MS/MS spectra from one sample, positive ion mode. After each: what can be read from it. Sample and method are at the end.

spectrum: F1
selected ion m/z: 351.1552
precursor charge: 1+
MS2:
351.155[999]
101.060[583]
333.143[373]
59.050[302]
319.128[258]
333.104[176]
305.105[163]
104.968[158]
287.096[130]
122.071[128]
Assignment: Best ion formula, uncertain: C17H23N2O6+. Observed at 140 s.
Annotated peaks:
  59.050: C3H7O+
  101.060: C5H9O2+
  351.155: C17H23N2O6+ precursor

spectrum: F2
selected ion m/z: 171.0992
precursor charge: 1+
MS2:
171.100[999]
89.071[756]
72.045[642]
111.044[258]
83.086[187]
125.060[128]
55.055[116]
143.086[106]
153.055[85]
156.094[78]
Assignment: Small ions: 125.060 C7H9O2+, 111.044 C6H7O2+. Formula: undetermined. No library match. Observed at 139 s.

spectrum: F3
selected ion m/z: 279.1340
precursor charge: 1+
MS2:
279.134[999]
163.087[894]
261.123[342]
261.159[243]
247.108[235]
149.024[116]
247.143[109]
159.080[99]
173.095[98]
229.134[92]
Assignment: Best ion formula, uncertain: C14H19N2O4+. Observed at 139 s.
Annotated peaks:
  149.024: C8H5O3+
  159.080: C11H11O+
  163.087: C9H11N2O+
  247.108: C13H15N2O3+
  279.134: C14H19N2O4+ precursor

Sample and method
Source given for the study: environmental samples
Acquired on: Q Exactive HF
Preparation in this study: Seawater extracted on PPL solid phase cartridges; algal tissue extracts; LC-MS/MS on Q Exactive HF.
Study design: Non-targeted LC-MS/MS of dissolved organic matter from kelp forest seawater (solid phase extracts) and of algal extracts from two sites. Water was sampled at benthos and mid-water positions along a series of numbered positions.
Water position: Benthos
Setting: kelp forest site 1
Extract: PPL solid phase extraction
Material: seawater dissolved organic matter
Data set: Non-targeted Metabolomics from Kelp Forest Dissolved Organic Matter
